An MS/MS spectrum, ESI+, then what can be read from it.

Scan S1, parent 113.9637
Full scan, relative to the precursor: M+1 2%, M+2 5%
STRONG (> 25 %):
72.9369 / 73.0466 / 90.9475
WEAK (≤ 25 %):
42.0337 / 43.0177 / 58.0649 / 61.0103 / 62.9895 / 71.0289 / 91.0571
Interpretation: Likely iron adduct ion: FeC2H4NO+. This scan alone may not settle the call. tR 12 s. Energy setting: 35.

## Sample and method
Organism: Homo sapiens
Mass spectrometer: Thermo Orbitrap Fusion Lumos Tribrid
Treatment: rapamycin (mTOR inhibitor)
Health: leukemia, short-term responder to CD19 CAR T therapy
Material: CAR-T cells
Method: reversed-phase positive mode
Sample: outcome: Short term responders
Title: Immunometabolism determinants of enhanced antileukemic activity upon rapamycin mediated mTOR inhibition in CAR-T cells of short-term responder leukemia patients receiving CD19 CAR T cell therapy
